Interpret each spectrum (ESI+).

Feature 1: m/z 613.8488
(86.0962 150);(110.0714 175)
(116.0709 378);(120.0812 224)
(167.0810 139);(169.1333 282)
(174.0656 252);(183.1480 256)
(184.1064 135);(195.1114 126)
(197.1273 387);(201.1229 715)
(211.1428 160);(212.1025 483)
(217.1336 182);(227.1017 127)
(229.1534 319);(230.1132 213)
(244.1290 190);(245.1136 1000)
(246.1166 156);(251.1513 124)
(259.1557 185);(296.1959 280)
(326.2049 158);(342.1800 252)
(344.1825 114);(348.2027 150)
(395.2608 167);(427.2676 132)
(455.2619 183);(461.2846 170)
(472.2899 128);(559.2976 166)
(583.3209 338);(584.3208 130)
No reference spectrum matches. No formula scored well. Low-mass fragments fit 116.0709 C5H10NO2+, 86.0962 C5H12N+. Commonly read as 86.0962 (leucine or isoleucine immonium), though other structures fit. tR 252 s.

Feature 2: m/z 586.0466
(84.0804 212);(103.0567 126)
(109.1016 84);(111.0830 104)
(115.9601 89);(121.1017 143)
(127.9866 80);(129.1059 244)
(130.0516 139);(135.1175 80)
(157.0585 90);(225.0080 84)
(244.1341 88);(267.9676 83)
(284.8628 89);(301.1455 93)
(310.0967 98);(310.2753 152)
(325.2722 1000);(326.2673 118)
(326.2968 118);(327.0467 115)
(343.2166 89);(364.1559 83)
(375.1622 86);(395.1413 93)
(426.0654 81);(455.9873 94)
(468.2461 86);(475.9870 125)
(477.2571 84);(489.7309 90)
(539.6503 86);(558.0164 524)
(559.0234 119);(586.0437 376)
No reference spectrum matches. No formula scored well. Mass differences fit C2H4 to 558.0164. Low-mass fragments fit 135.1175 C10H15+, 84.0804 C5H10N+. Commonly read as 84.0804 (lysine or pipecolate immonium), though other structures fit. tR 366 s.

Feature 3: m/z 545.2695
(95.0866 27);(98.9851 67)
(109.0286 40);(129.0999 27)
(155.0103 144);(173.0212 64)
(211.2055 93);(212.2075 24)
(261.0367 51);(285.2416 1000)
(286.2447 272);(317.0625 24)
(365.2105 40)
Likely the lipid LPI 14:0 (C23H45O12P, [M+H]+). (p = 0.74). tR 343 s.
Peaks:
  285.2416 C17H33O3+
  211.2055 C14H27O+
  173.0212 C3H10O6P+
  155.0103 C3H8O5P+
  109.0286 C6H5O2+
  98.9851 H4O4P+

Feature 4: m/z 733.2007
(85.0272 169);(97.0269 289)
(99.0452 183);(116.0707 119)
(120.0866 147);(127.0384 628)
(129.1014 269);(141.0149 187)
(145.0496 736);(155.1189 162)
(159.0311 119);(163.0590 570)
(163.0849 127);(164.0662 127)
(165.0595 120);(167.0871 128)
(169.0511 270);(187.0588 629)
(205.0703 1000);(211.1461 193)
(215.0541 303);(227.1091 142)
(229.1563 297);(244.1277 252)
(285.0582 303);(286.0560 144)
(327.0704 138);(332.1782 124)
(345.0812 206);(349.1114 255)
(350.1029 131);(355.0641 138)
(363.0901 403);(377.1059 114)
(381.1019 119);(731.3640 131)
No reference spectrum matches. No formula scored well. Low-mass fragments fit 116.0707 C5H10NO2+. tR 302 s.

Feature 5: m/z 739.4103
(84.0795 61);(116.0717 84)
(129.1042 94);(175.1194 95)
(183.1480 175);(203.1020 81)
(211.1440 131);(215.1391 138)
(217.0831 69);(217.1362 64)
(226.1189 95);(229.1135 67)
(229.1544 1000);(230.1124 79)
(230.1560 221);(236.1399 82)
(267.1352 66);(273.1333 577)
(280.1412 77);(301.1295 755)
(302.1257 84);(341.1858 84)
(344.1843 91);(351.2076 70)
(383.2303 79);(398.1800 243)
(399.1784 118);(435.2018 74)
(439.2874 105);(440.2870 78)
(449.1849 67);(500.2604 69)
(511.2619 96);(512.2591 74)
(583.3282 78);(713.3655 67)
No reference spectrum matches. No formula scored well. Low-mass fragments fit 129.1042 C6H13N2O+, 116.0717 C5H10NO2+, 84.0795 C5H10N+. tR 307 s.

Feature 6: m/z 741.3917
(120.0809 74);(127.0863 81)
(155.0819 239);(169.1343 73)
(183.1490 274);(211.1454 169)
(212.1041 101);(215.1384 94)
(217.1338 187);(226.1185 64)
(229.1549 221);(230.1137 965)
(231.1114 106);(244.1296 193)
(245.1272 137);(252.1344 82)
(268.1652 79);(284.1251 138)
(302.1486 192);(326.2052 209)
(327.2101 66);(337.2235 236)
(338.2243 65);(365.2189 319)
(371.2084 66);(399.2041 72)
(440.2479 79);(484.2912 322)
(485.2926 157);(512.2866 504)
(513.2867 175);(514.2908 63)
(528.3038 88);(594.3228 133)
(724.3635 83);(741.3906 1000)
Tentatively CCC(C)C(NC(=O)C1CCCN1C(=O)CNC(=O)C1CCCN1C(=O)C(N)Cc1ccccc1)C(=O)N1CCCC1C(=O)NC(CC(N)=O)C(=O)O or a related isomer (C36H52N8O9, [M+H]+). (p = 0.52). tR 210 s.
Peaks:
  741.3906 C36H53N8O9+ precursor
  724.3635 C36H50N7O9+ (loss of NH3)
  268.1652 C13H22N3O3+
  252.1344 C12H18N3O3+
  226.1185 C10H16N3O3+
  217.1338 C13H17N2O+
  212.1041 C9H14N3O3+
  211.1454 C11H19N2O2+
  183.1490 C10H19N2O+
  169.1343 C9H17N2O+
  155.0819 C7H11N2O2+
  127.0863 C6H11N2O+
  120.0809 C8H10N+
Ranked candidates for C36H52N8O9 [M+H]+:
  CCC(C)C(NC(=O)C1CCCN1C(=O)CNC(=O)C1CCCN1C(=O)C(N)Cc1ccccc1)C(=O)N1CCCC1C(=O)NC(CC(N)=O)C(=O)O (52%)
  CC(C)CC(NC(=O)C1CCCN1C(=O)CNC(=O)C1CCCN1C(=O)C(N)Cc1ccccc1)C(=O)N1CCCC1C(=O)NC(CC(N)=O)C(=O)O (in silico) (3%)
  none of these (45%)

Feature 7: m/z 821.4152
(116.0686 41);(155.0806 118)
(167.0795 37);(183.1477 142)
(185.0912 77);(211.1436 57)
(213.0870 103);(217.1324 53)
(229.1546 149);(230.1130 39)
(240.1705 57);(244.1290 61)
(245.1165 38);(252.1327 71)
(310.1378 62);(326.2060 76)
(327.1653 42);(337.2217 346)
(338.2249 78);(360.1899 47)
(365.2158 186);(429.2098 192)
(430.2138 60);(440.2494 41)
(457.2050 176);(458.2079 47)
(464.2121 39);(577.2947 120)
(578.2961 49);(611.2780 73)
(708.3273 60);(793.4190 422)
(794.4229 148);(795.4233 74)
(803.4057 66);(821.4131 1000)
Likely formula C41H56N8O10 ([M+H]+, ion C41H57N8O10+). (p = 0.79). tR 269 s.
Peaks:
  821.4131 C41H57N8O10+ precursor
  803.4057 C41H55N8O9+ (loss of H2O)
  240.1705 C12H22N3O2+
  217.1324 C13H17N2O+

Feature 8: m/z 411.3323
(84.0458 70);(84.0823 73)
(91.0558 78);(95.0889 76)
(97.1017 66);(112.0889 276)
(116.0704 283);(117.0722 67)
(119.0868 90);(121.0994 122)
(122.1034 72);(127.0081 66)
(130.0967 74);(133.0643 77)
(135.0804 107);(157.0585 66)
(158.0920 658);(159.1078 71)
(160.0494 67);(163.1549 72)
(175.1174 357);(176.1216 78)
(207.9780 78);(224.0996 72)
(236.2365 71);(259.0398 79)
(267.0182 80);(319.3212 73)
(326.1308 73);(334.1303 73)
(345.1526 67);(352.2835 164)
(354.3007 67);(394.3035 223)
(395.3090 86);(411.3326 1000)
Likely formula C22H42N4O3 ([M+H]+, ion C22H43N4O3+). (p = 0.83). tR 358 s.
Peaks:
  411.3326 C22H43N4O3+ precursor
  394.3035 C22H40N3O3+ (loss of NH3)
  354.3007 C21H40NO3+ (loss of CH3N3)
  352.2835 C21H38NO3+ (loss of CH5N3)
  236.2365 C16H30N+
  175.1174 C6H15N4O2+
  163.1549 C6H19N4O+
  160.0494 C8H6N3O+
  158.0920 C6H12N3O2+
  135.0804 C9H11O+
  133.0643 C9H9O+
  130.0967 C5H12N3O+
  121.0994 C9H13+
  119.0868 C9H11+
  116.0704 C5H10NO2+
  97.1017 C7H13+
  91.0558 C7H7+
  84.0823 C5H10N+
  84.0458 C4H6NO+

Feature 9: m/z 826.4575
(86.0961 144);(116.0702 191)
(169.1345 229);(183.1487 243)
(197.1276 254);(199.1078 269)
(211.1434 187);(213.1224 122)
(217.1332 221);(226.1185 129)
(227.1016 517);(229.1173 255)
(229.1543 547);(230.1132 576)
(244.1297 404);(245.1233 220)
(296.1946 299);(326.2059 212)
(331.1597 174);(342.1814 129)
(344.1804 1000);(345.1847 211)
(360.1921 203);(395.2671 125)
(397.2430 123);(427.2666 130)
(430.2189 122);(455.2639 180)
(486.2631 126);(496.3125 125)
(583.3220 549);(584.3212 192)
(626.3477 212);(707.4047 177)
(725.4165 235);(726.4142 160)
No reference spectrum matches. No formula scored well. Low-mass fragments fit 116.0702 C5H10NO2+, 86.0961 C5H12N+. tR 260 s.

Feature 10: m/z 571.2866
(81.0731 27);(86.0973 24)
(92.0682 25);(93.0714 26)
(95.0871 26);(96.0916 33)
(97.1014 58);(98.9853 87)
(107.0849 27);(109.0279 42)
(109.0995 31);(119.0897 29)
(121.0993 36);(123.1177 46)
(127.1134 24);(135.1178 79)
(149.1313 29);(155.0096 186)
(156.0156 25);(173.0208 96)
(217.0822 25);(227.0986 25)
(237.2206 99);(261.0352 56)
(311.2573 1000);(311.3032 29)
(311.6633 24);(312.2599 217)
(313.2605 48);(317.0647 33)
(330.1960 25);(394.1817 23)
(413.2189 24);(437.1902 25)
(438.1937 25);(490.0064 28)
A weak lead: LPI 16:1, C25H47O12P, [M+H]+. (p = 0.60). tR 354 s.
Peaks:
  311.2573 C19H35O3+
  237.2206 C16H29O+
  173.0208 C3H10O6P+
  155.0096 C3H8O5P+
  135.1178 C10H15+
  123.1177 C9H15+
  109.0279 C6H5O2+
  98.9853 H4O4P+
  97.1014 C7H13+

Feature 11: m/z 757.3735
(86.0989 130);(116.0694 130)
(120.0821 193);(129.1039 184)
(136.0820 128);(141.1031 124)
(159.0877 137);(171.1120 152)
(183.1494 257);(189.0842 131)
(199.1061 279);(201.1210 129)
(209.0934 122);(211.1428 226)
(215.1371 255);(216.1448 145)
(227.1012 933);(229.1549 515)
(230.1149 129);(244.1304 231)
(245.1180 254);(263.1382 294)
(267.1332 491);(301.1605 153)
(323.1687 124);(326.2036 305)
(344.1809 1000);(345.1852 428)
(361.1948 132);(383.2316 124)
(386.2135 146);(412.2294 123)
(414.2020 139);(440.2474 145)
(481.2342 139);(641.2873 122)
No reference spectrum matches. No formula scored well. Low-mass fragments fit 129.1039 C6H13N2O+, 116.0694 C5H10NO2+. tR 281 s.

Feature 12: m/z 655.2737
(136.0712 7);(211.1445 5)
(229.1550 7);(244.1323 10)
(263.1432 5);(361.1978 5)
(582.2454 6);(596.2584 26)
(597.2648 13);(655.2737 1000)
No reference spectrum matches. Ranked ion formulas (unconfirmed): C33H44NaO12+ (100% of fragment height). tR 313 s.

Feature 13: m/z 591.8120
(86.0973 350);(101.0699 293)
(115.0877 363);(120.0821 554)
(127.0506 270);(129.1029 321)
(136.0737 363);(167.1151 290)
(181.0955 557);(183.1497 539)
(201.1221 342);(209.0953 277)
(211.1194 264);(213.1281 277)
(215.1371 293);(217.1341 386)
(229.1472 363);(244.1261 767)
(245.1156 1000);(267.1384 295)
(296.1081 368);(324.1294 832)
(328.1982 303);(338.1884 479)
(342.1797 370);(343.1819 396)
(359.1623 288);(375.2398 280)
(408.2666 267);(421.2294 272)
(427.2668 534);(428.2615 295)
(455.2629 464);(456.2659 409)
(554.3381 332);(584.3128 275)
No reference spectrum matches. No formula scored well. Low-mass fragments fit 115.0877 C5H11N2O+, 101.0699 C4H9N2O+, 86.0973 C5H12N+. Commonly read as 86.0973 (leucine or isoleucine immonium), though other structures fit. tR 299 s.

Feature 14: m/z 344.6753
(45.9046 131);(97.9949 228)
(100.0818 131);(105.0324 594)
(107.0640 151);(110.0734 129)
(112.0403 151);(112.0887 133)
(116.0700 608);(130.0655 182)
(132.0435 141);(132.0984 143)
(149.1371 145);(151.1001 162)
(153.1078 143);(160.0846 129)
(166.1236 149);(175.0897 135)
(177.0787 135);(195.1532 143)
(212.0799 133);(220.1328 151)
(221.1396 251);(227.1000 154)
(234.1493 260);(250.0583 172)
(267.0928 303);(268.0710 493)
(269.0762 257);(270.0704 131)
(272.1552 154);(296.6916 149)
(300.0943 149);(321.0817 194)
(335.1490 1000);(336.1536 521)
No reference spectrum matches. No formula scored well. Low-mass fragments fit 116.0700 C5H10NO2+, 112.0403 C5H6NO2+. tR 335 s.

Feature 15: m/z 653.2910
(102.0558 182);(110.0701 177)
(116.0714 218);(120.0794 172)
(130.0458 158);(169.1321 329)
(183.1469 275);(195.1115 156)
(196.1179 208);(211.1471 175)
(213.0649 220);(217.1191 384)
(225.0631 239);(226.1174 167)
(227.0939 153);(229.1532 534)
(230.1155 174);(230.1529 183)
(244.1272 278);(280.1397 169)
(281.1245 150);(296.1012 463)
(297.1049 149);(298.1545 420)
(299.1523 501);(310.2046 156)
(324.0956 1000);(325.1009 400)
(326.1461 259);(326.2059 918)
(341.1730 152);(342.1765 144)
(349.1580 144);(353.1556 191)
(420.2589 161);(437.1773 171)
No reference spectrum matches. No formula scored well. Low-mass fragments fit 116.0714 C5H10NO2+, 102.0558 C4H8NO2+. tR 305 s.

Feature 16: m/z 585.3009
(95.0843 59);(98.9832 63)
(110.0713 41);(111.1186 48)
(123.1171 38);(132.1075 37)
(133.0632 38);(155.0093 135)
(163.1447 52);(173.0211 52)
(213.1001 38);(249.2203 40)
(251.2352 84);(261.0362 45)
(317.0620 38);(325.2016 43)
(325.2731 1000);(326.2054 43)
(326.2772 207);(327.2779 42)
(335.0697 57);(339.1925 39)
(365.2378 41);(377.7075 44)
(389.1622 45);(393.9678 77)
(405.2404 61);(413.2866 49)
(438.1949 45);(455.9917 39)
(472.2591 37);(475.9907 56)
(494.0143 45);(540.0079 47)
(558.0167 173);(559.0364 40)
Likely the lipid LPI 17:1 (C26H49O12P, [M+H]+). (p = 0.75). tR 373 s.
Peaks:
  405.2404 C20H38O6P+
  325.2731 C20H37O3+
  325.2016 C18H29O5+
  251.2352 C17H31O+
  173.0211 C3H10O6P+
  155.0093 C3H8O5P+
  111.1186 C8H15+
  98.9832 H4O4P+
  95.0843 C7H11+

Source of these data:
Source given for the study: environmental samples
Mass spectrometer: maXis
Preparation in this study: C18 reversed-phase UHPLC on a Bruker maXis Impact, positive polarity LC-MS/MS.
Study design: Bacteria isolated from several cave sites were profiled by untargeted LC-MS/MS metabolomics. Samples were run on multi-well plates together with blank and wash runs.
Setting: cave
Material: bacterial isolate
Data set: Cave Bacteria Metabolic Profiling
Repository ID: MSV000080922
